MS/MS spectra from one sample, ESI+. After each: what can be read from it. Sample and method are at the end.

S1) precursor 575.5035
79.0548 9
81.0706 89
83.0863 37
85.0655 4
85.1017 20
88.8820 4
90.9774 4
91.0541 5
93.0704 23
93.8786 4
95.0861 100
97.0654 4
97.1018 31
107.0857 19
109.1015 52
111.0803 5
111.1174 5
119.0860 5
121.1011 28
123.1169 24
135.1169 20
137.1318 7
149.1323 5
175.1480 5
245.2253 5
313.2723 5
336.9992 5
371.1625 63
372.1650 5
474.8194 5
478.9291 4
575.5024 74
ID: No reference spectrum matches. Formula: undetermined. Low-mass fragments fit 135.1169 C10H15+, 123.1169 C9H15+, 109.1015 C8H13+, 107.0857 C8H11+, 97.1018 C7H13+, 95.0861 C7H11+, 93.0704 C7H9+, 85.1017 C6H13+, 83.0863 C6H11+, 81.0706 C6H9+, 79.0548 C6H7+. Elutes at 32.0 min.

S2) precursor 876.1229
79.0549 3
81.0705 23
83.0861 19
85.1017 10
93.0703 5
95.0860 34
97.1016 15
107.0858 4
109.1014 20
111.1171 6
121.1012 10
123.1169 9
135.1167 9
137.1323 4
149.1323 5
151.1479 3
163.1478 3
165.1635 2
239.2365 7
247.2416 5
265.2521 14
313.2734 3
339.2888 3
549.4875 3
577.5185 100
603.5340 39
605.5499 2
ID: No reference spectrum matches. Formula: undetermined. Low-mass fragments fit 123.1169 C9H15+, 121.1012 C9H13+, 111.1171 C8H15+, 109.1014 C8H13+, 97.1016 C7H13+, 95.0860 C7H11+, 85.1017 C6H13+, 83.0861 C6H11+, 81.0705 C6H9+. Elutes at 32.3 min.

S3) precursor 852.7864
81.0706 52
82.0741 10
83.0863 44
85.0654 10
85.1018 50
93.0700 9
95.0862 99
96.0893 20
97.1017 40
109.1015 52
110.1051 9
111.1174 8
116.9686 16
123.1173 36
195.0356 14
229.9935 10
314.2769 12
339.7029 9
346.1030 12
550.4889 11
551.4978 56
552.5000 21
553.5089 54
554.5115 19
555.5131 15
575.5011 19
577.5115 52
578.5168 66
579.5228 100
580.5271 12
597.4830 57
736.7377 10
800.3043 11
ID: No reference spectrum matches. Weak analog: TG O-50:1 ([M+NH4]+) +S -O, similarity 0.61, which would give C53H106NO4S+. Formula: undetermined. Low-mass fragments fit 123.1173 C9H15+, 111.1174 C8H15+, 109.1015 C8H13+, 97.1017 C7H13+, 95.0862 C7H11+, 93.0700 C7H9+, 85.1018 C6H13+, 85.0654 C5H9O+, 83.0863 C6H11+, 81.0706 C6H9+. Elutes at 32.0 min.

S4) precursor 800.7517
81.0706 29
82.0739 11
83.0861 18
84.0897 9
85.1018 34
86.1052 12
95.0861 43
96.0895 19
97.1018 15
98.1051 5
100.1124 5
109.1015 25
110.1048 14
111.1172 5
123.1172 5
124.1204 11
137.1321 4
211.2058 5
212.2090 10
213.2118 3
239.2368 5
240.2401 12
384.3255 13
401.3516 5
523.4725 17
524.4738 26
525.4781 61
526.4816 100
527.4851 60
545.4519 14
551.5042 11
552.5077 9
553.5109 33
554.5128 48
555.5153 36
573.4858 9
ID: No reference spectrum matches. Formula: undetermined. Low-mass fragments fit 123.1172 C9H15+, 109.1015 C8H13+, 100.1124 C6H14N+, 97.1018 C7H13+, 95.0861 C7H11+, 85.1018 C6H13+, 83.0861 C6H11+, 81.0706 C6H9+. Elutes at 31.7 min.

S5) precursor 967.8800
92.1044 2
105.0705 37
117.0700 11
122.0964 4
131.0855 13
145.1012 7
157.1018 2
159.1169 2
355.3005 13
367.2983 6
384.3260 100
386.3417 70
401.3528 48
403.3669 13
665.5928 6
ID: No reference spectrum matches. Formula: undetermined. Low-mass fragments fit 131.0855 C10H11+, 117.0700 C9H9+, 105.0705 C8H9+. Elutes at 32.1 min.

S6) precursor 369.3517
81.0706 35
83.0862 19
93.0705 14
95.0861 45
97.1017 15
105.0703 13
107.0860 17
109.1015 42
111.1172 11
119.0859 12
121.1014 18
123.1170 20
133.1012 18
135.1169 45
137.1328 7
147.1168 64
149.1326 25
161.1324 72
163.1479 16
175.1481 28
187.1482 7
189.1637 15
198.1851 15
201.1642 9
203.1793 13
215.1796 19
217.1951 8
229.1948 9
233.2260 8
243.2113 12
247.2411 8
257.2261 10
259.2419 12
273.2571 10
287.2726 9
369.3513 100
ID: Tentatively 5-beta-cholestan-3-beta,6-beta-diol, CC(C)CCCC(C)C1CCC2C3CC(O)C4CC(O)CCC4(C)C3CCC12C or a related isomer (C27H48O2, [M+H-2H2O]+). (p = 0.68). Elutes at 31.8 min.
Assigned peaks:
81.0706 C6H9+
83.0862 C6H11+
93.0705 C7H9+
95.0861 C7H11+
97.1017 C7H13+
105.0703 C8H9+
107.0860 C8H11+
109.1015 C8H13+
111.1172 C8H15+
119.0859 C9H11+
121.1014 C9H13+
123.1170 C9H15+
133.1012 C10H13+
135.1169 C10H15+
137.1328 C10H17+
147.1168 C11H15+
149.1326 C11H17+
161.1324 C12H17+
163.1479 C12H19+
175.1481 C13H19+
187.1482 C14H19+
189.1637 C14H21+
201.1642 C15H21+
215.1796 C16H23+
217.1951 C16H25+
243.2113 C18H27+
369.3513 precursor
Possible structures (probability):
Cholesterol, CC(C)CCCC(C)C1CCC2C3CC=C4CC(O)CCC4(C)C3CCC12C as [M+H-H2O]+ 30%
5-beta-cholestan-3-beta,6-beta-diol, CC(C)CCCC(C)C1CCC2C3CC(O)C4CC(O)CCC4(C)C3CCC12C as [M+H-2H2O]+ 5%
other 65%

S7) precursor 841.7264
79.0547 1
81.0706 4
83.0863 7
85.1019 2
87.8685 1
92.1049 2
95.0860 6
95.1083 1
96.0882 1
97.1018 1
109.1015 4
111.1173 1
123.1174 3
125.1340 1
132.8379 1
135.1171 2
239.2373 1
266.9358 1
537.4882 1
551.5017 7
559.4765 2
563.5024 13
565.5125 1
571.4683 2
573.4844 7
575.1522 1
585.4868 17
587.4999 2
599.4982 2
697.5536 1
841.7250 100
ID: C52H98NaO6+; most likely C52H98O6 as [M+Na]+. No structure assigned. (p = 0.90). Elutes at 32.4 min.
Assigned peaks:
79.0547 C6H7+
81.0706 C6H9+
83.0863 C6H11+
85.1019 C6H13+
95.0860 C7H11+
97.1018 C7H13+
109.1015 C8H13+
111.1173 C8H15+
123.1174 C9H15+
125.1340 C9H17+
135.1171 C10H15+
239.2373 C16H31O+
551.5017 C33H68NaO4+
559.4765 C36H63O4+
563.5024 C34H68NaO4+
585.4868 C36H66NaO4+
841.7250 precursor

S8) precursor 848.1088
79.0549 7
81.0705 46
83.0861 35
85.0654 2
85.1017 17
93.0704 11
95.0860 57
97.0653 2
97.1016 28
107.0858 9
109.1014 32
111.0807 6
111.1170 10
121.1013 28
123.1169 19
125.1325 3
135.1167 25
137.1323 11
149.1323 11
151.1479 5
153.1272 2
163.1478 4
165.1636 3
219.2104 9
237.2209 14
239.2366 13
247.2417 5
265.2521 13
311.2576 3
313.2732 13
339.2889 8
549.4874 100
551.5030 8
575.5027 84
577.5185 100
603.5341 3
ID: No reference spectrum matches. Formula: undetermined. Low-mass fragments fit 123.1169 C9H15+, 121.1013 C9H13+, 111.1170 C8H15+, 111.0807 C7H11O+, 109.1014 C8H13+, 107.0858 C8H11+, 97.1016 C7H13+, 95.0860 C7H11+, 93.0704 C7H9+, 85.1017 C6H13+, 83.0861 C6H11+, 81.0705 C6H9+, 79.0549 C6H7+. Elutes at 31.7 min.

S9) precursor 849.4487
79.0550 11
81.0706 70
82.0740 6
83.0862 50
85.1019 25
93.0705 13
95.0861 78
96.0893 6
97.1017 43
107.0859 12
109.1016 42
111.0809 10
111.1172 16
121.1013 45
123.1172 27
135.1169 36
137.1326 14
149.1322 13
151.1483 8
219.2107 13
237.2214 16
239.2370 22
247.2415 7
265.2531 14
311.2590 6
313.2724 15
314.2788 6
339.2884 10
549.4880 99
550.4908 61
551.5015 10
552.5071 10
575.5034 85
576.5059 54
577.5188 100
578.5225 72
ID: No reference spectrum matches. Formula: undetermined. Low-mass fragments fit 151.1483 C11H19+, 137.1326 C10H17+, 135.1169 C10H15+, 123.1172 C9H15+, 121.1013 C9H13+, 111.1172 C8H15+, 111.0809 C7H11O+, 109.1016 C8H13+, 107.0859 C8H11+, 97.1017 C7H13+, 95.0861 C7H11+, 93.0705 C7H9+, 85.1019 C6H13+, 83.0862 C6H11+, 81.0706 C6H9+, 79.0550 C6H7+. Elutes at 31.7 min.

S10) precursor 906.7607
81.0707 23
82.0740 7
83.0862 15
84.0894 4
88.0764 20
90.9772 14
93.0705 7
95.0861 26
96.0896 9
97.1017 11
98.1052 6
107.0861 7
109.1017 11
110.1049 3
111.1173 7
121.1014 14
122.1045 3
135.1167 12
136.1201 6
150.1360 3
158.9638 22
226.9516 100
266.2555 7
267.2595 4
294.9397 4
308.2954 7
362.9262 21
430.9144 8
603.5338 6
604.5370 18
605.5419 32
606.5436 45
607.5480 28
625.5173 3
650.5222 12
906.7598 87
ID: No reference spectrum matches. Formula: undetermined. Low-mass fragments fit 121.1014 C9H13+, 111.1173 C8H15+, 109.1017 C8H13+, 107.0861 C8H11+, 97.1017 C7H13+, 95.0861 C7H11+, 93.0705 C7H9+, 88.0764 C4H10NO+, 83.0862 C6H11+, 81.0707 C6H9+. Elutes at 32.3 min.

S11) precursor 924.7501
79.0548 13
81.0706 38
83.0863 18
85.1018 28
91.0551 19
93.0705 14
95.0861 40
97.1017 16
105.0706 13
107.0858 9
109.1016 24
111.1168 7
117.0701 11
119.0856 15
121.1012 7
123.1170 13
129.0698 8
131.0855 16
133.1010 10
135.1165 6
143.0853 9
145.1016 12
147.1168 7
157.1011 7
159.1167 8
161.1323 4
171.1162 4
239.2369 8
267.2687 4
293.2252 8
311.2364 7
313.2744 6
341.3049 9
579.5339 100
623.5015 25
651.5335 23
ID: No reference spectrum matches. Formula: undetermined. Low-mass fragments fit 145.1016 C11H13+, 123.1170 C9H15+, 121.1012 C9H13+, 119.0856 C9H11+, 117.0701 C9H9+, 111.1168 C8H15+, 109.1016 C8H13+, 107.0858 C8H11+, 105.0706 C8H9+, 97.1017 C7H13+, 95.0861 C7H11+, 93.0705 C7H9+, 91.0551 C7H7+, 85.1018 C6H13+, 83.0863 C6H11+, 81.0706 C6H9+, 79.0548 C6H7+. Elutes at 32.2 min.

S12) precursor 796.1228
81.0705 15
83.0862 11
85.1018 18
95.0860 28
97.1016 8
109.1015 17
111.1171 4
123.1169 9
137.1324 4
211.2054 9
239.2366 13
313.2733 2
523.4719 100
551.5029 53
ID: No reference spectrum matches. Formula: undetermined. Low-mass fragments fit 123.1169 C9H15+, 109.1015 C8H13+, 97.1016 C7H13+, 95.0860 C7H11+, 85.1018 C6H13+, 83.0862 C6H11+, 81.0705 C6H9+. Elutes at 31.8 min.

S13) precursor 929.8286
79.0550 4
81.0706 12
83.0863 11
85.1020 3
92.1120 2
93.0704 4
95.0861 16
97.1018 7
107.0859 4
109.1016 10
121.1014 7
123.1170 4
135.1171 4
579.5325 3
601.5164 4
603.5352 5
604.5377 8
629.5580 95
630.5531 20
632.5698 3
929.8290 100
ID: Composition C58H109N2O6+; not identified further. Another ion of the same compound would help confirm this. Elutes at 32.3 min.

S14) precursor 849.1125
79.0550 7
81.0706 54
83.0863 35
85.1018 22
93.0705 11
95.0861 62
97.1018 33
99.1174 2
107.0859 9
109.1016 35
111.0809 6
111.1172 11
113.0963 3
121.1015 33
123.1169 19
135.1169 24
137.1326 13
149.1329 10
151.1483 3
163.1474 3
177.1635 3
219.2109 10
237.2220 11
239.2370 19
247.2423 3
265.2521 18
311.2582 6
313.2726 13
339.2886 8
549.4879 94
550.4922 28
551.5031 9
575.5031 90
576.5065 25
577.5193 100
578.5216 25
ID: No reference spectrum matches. Formula: undetermined. Low-mass fragments fit 149.1329 C11H17+, 137.1326 C10H17+, 135.1169 C10H15+, 123.1169 C9H15+, 121.1015 C9H13+, 111.1172 C8H15+, 111.0809 C7H11O+, 109.1016 C8H13+, 107.0859 C8H11+, 97.1018 C7H13+, 95.0861 C7H11+, 93.0705 C7H9+, 85.1018 C6H13+, 83.0863 C6H11+, 81.0706 C6H9+, 79.0550 C6H7+. Elutes at 31.7 min.

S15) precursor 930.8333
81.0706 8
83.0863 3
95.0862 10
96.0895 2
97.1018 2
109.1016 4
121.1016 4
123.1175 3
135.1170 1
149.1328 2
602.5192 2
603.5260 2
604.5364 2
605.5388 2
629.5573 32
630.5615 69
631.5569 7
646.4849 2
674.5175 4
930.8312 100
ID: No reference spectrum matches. Formula: undetermined. Low-mass fragments fit 121.1016 C9H13+, 109.1016 C8H13+, 95.0862 C7H11+, 81.0706 C6H9+. Elutes at 32.3 min.

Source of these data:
Source: Homo sapiens
Mass spectrometer: Exactive (Thermo Scientific)
Study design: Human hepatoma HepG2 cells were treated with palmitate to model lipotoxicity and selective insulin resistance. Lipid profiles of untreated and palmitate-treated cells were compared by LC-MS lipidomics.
Sample metadata: extract: chloroform/methanol; treatment: palmitate; strain: HepG2; material: hepatoma cells
Study: MetaboLights MTBLS582 - GNPS Global Analyses of Selective Insulin Resistance in Hepatocytes due to Palmitate Lipotoxicity
